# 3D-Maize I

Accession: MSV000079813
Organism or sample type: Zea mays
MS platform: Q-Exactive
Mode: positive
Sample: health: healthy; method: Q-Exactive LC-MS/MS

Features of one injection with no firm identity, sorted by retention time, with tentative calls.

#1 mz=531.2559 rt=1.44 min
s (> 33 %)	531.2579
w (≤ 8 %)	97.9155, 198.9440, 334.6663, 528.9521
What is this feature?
The ion is C28H36N4NaO5+. This ion alone may not settle the call.

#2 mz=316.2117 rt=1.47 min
s (> 33 %)	216.1230 [C10H18NO4+], 316.2118 [C16H30NO5+ (precursor)]
m (8–33 %)	102.0929, 139.0391 [C7H7O3+], 159.0655 [C7H11O4+], 176.0918 [C7H14NO4+], 217.1299
w (≤ 8 %)	85.0660 [C5H9O+], 123.1183, 179.0726
What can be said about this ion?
[M+H]+ of C16H29NO5; a weak lead is COC(=O)CCC(=O)OCCN1C(C)(C)CC(O)CC1(C)C or something close to it. A better scan would help confirm this.
Candidates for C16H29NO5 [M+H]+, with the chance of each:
- COC(=O)CCC(=O)OCCN1C(C)(C)CC(O)CC1(C)C: 0.29
- C=C(CC(=O)OC)OOCCN1C(C)(C)CC(O)CC1(C)C: 0.06
- COC(=O)CCC(=O)OCCN1C(C)(C)CCC(O)C1(C)C: 0.04
- COC(=O)CCC(=O)OC1CC(C)(C)N(CCO)C(C)(C)C1 (in silico): 0.03
- none of these: 0.58

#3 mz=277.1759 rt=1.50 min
s (> 33 %)	87.0446 [C4H7O2+], 172.0968 [C8H14NO3+]
m (8–33 %)	149.0232 [C8H5O3+], 158.0817 [C7H12NO3+], 173.1027
w (≤ 8 %)	86.0614
Annotation?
Tentative composition C12H25N2O5+.

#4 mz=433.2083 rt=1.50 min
s (> 33 %)	155.0703 [C8H11O3+], 433.2068 [C20H33O10+ (precursor)]
m (8–33 %)	111.0445 [C6H7O2+], 156.0741, 173.0808 [C8H13O4+], 217.1070 [C10H17O5+], 271.0652
w (≤ 8 %)	83.0504, 84.0821, 389.1893
Which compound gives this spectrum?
[M+H]+ of C20H32O10; best candidate, uncertain: 1,4,7,14,17,20-hexaoxacyclohexacosane-8,13,21,26-tetrone, O=C1CCCCC(=O)OCCOCCOC(=O)CCCCC(=O)OCCOCCO1. Likely class: Carboxylic acids and derivatives.
Candidates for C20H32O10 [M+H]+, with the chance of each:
- 1,4,7,14,17,20-hexaoxacyclohexacosane-8,13,21,26-tetrone, O=C1CCCCC(=O)OCCOCCOC(=O)CCCCC(=O)OCCOCCO1: 0.64
- none of these: 0.36

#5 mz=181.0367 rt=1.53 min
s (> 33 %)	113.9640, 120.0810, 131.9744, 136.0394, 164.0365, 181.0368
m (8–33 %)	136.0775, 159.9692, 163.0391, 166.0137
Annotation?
Unassigned.

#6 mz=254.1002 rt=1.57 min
s (> 33 %)	87.0447 [C4H7O2+], 172.0969 [C8H14NO3+]
m (8–33 %)	101.0601 [C5H9O2+], 112.1136, 173.1005, 186.1154, 208.0637
w (≤ 8 %)	129.1402, 177.0088, 213.9258
What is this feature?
Likely formula C10H17NO5 ([M+Na]+, ion C10H17NNaO5+). A better scan would help confirm this.
Candidates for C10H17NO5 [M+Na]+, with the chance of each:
- 2-[acetyl(2-acetyloxyethyl)amino]ethyl acetate, CC(=O)OCCN(CCOC(C)=O)C(C)=O: 0.29
- none of these: 0.71

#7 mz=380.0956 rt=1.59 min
s (> 33 %)	380.0953 [C15H19NNaO9+ (precursor)]
m (8–33 %)	218.0429 [C9H9NNaO4+]
w (≤ 8 %)	109.0299, 127.0405, 145.0299, 163.0411, 177.0565, 185.0447 [C8H9O5+], 192.0659 [C10H10NO3+], 219.0473
Identity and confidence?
[M+Na]+ of C15H19NO9; a weak lead is HMBOA + O-Hex, COc1ccc2c(c1)OC(OC1OC(CO)C(O)C(O)C1O)C(=O)N2 or something close to it. A better scan would help confirm this.
Candidates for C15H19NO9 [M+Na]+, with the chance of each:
- HMBOA + O-Hex, COc1ccc2c(c1)OC(OC1OC(CO)C(O)C(O)C1O)C(=O)N2: 0.66
- cyclo-dopa 5-O-glucoside, O=C(O)C1Cc2cc(OC3OC(CO)C(O)C(O)C3O)c(O)cc2N1: 0.07
- O=C1Nc2ccc(CO)cc2OC1OC1OC(CO)C(O)C(O)C1O: 0.03
- none of these: 0.24

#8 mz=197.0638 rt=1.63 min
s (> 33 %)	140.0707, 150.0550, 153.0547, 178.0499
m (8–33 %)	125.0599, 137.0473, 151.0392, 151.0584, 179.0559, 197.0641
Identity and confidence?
Likely formula C9H9NO4 ([M+H]+, ion C9H10NO4+). What was isolated is the M+1 isotope of that ion.

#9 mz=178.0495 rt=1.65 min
s (> 33 %)	150.0550 [C8H8NO2+], 178.0496 [C9H8NO3+ (precursor)]
m (8–33 %)	122.0603 [C7H8NO+], 135.0316, 145.0285, 151.0585
w (≤ 8 %)	95.0496 [C6H7O+], 117.0338 [C8H5O+], 119.0495 [C8H7O+], 146.0319
What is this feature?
Likely formula C9H7NO3 ([M+H]+, ion C9H8NO3+).
Candidates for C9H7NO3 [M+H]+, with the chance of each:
- 5-Methoxyisatin, COc1ccc2c(c1)C(=O)C(=O)N2: 0.18
- none of these: 0.82

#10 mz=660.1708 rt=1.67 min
s (> 33 %)	145.0609 [C5H9N2O3+]
m (8–33 %)	195.0112 [C9H7O3S+], 199.0715 [C8H11N2O4+], 211.0714 [C9H11N2O4+], 264.0324, 660.1710 [C26H34N3O15S+ (precursor)]
w (≤ 8 %)	146.0649, 207.0113 [C10H7O3S+], 236.0413 [C7H10NO8+], 393.0750 [C17H17N2O7S+]
Which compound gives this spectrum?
Likely formula C26H33N3O15S ([M+H]+, ion C26H34N3O15S+). Likely class: Carboxylic acids and derivatives.

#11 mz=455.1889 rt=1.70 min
s (> 33 %)	455.1891 [C20H32NaO10+ (precursor)]
m (8–33 %)	163.0392 [C9H7O3+]
w (≤ 8 %)	137.8582, 172.0990, 196.0613, 240.0879, 296.9950, 451.4687
Identity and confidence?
[M+Na]+ of C20H32O10; best candidate, uncertain: 1,4,7,14,17,20-hexaoxacyclohexacosane-8,13,21,26-tetrone, O=C1CCCCC(=O)OCCOCCOC(=O)CCCCC(=O)OCCOCCO1. Likely class: Carboxylic acids and derivatives. This ion alone may not settle the call.

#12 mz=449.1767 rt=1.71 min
s (> 33 %)	287.0549 [C15H11O6+]
m (8–33 %)	224.0553 [C10H10NO5+], 288.0583
w (≤ 8 %)	155.0702 [C8H11O3+], 163.0413, 196.0635, 225.0622, 242.0654, 287.0100, 433.2057
What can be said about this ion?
Tentative composition C18H29N2O11+.

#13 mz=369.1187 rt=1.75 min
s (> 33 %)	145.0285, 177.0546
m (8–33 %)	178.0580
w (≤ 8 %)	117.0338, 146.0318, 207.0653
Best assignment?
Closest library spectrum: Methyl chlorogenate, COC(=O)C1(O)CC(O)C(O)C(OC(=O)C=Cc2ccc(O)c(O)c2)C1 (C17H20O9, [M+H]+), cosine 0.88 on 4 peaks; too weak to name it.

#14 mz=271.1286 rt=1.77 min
s (> 33 %)	166.0499 [C8H8NO3+]
m (8–33 %)	138.0552 [C7H8NO2+], 163.0413, 167.0555, 194.0479, 226.0737, 249.0324, 258.0321, 267.0435, 268.0131
What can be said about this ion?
Tentative composition C12H19N2O5+.

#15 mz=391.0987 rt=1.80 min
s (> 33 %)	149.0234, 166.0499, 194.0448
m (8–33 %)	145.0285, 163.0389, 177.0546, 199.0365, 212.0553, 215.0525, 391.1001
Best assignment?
The ion is C17H20NaO9+. Some main peaks are unassigned, so the spectrum may be mixed.

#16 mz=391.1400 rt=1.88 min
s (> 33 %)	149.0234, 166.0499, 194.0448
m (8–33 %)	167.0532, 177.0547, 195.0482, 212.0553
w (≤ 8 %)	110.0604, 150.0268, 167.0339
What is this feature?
By mass alone: 110.0604 C6H8NO+.

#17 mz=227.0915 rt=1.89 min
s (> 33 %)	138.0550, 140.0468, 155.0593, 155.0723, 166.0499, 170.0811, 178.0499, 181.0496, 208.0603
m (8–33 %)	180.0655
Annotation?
Tentative composition C11H15O5+. Some main peaks are unassigned, so the spectrum may be mixed.

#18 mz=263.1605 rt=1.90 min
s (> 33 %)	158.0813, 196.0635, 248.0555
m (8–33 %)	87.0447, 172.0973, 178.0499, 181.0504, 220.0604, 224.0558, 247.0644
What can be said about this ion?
Precursor loses C3H9NO2 to 172.0973. By mass alone: 172.0973 C8H14NO3+, 87.0447 C4H7O2+.

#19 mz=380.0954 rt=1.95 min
s (> 33 %)	380.0952 [C15H19NNaO9+ (precursor)]
m (8–33 %)	218.0423 [C9H9NNaO4+]
w (≤ 8 %)	85.0298, 97.1027, 109.0298, 127.0408, 185.0422 [C6H10NaO5+], 200.0351 [C11H6NO3+], 219.0462
Which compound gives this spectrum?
[M+Na]+ of C15H19NO9; a weak lead is HMBOA + O-Hex, COc1ccc2c(c1)OC(OC1OC(CO)C(O)C(O)C1O)C(=O)N2 or something close to it.
Candidates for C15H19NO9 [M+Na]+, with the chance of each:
- HMBOA + O-Hex, COc1ccc2c(c1)OC(OC1OC(CO)C(O)C(O)C1O)C(=O)N2: 0.70
- cyclo-dopa 5-O-glucoside, O=C(O)C1Cc2cc(OC3OC(CO)C(O)C(O)C3O)c(O)cc2N1: 0.08
- O=C1Nc2ccc(CO)cc2OC1OC1OC(CO)C(O)C(O)C1O: 0.03
- none of these: 0.19

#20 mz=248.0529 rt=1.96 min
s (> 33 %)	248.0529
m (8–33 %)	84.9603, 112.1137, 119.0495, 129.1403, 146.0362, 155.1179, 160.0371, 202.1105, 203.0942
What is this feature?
The ion is C10H11NNaO5+. This ion alone may not settle the call.

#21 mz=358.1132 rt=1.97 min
s (> 33 %)	178.0499 [C9H8NO3+]
m (8–33 %)	150.0550 [C8H8NO2+], 179.0534
w (≤ 8 %)	110.0604, 168.0656 [C8H10NO3+], 196.0604 [C9H10NO4+]
What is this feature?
Likely HMBOA + O-Hex, COc1ccc2c(c1)OC(OC1OC(CO)C(O)C(O)C1O)C(=O)N2 or a close isomer (C15H19NO9, [M+H]+).
Candidates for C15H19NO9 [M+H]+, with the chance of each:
- HMBOA + O-Hex, COc1ccc2c(c1)OC(OC1OC(CO)C(O)C(O)C1O)C(=O)N2: 0.75
- COc1ccc2c(c1)OC(C1OC(CO)C(O)C(O)C1O)C(=O)N2O: 0.03
- none of these: 0.22

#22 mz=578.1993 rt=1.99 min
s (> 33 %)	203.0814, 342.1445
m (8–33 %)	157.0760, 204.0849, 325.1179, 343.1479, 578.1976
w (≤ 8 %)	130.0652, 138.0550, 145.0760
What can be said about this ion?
By mass alone: 157.0760 C10H9N2+, 145.0760 C9H9N2+, 130.0652 C9H8N+.

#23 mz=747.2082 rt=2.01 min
s (> 33 %)	166.0499 [C8H8NO3+], 194.0448 [C9H8NO4+], 212.0553 [C9H10NO5+]
m (8–33 %)	167.0534, 178.0499 [C9H8NO3+], 195.0484
w (≤ 8 %)	110.0603 [C6H8NO+], 123.0442, 138.0550, 196.0612 [C9H10NO4+]
What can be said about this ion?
Tentative composition C30H39N2O20+. Likely class: Organooxygen compounds.
Candidates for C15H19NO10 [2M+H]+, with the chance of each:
- DIMBOA + O-Hex, COc1ccc2c(c1)OC(OC1OC(CO)C(O)C(O)C1O)C(=O)N2O: 0.30
- none of these: 0.70

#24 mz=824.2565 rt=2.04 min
s (> 33 %)	196.0605 [C9H10NO4+], 224.0554 [C10H10NO5+], 242.0658 [C10H12NO6+]
m (8–33 %)	181.0370 [C8H7NO4+•], 225.0591
w (≤ 8 %)	137.0473, 153.0546 [C8H9O3+], 197.0640, 243.0691
Identity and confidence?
Likely formula C16H21NO11 ([2M+NH4]+, ion C32H46N3O22+). This ion alone may not settle the call.

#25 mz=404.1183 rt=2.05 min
s (> 33 %)	196.0605 [C9H10NO4+], 224.0553 [C10H10NO5+]
m (8–33 %)	137.0472 [C7H7NO2+•], 153.0547 [C8H9O3+], 181.0369 [C8H7NO4+•], 197.0638, 208.0604 [C10H10NO4+], 225.0591
w (≤ 8 %)	179.0577, 242.0657 [C10H12NO6+]
Annotation?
[M+H]+ of C16H21NO11; a weak lead is COc1ccc2c(c1OC)OC(OC1OC(CO)C(O)C(O)C1O)C(=O)N2O or something close to it. Likely class: Organooxygen compounds.
Candidates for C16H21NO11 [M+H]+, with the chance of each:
- COc1ccc2c(c1OC)OC(OC1OC(CO)C(O)C(O)C1O)C(=O)N2O: 0.58
- COc1cc2c(cc1OC)N(O)C(=O)C(OC1OC(CO)C(O)C(O)C1O)O2 (in silico): 0.03
- none of these: 0.39

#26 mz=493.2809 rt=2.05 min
s (> 33 %)	265.0857, 493.2808 [C28H37N4O4+ (precursor)]
m (8–33 %)	98.0969 [C6H12N+], 119.0494 [C8H7O+], 155.1178 [C8H15N2O+], 229.2022 [C11H25N4O+], 251.0701, 464.2541 [C27H34N3O4+]
w (≤ 8 %)	100.0761 [C5H10NO+], 266.0890
Annotation?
[M+H]+ of C28H36N4O4; a weak lead is O=C1C2c3cc(ccc3OC2c2ccc(O)cc2)C2CC(O)=NCCCN1CCCCNCCCN2 or something close to it. Likely class: 2-arylbenzofuran flavonoids.
Candidates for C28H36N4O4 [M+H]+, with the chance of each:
- O=C1C2c3cc(ccc3OC2c2ccc(O)cc2)C2CC(O)=NCCCN1CCCCNCCCN2: 0.35
- O=C1CC2NCCCNCCCCN(CCCN1)C(=O)C=Cc1ccc(O)c(c1)Oc1ccc2cc1: 0.12
- O=C1CC2NCCCNCCCCN(CCCN1)C(=O)C1c3c(cccc32)OC1c1ccc(O)cc1: 0.11
- O=C1CC2NCCCCNCCCN(CCCN1)C(=O)C1c3cc2ccc3OC1c1ccc(O)cc1: 0.06
- none of these: 0.36

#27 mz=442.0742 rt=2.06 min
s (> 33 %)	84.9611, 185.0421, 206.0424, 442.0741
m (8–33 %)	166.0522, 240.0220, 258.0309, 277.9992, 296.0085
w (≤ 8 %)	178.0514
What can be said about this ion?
The ion is C16H21KNO11+. This ion alone may not settle the call.

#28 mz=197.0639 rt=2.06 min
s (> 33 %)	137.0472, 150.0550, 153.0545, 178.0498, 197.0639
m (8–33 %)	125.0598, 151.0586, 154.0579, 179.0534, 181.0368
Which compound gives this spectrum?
Likely formula C9H9NO4 ([M+H]+, ion C9H10NO4+). What was isolated is the M+1 isotope of that ion.

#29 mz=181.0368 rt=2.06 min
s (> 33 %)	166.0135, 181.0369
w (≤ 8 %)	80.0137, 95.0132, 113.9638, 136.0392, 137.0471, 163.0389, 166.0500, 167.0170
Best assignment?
Reads as calcium adduct ion (CaC2H11N3O4+).

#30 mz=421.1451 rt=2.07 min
s (> 33 %)	196.0603 [C9H10NO4+], 224.0552 [C10H10NO5+]
m (8–33 %)	181.0368 [C8H7NO4+•], 225.0589, 242.0656
w (≤ 8 %)	137.0471, 153.0543 [C8H9O3+], 179.0575, 197.0637, 243.0690
What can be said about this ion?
Likely COc1ccc2c(c1OC)OC(OC1OC(CO)C(O)C(O)C1O)C(=O)N2O or a close isomer (C16H21NO11, [M+NH4]+).
Candidates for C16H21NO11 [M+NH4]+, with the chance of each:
- COc1ccc2c(c1OC)OC(OC1OC(CO)C(O)C(O)C1O)C(=O)N2O: 0.72
- none of these: 0.28
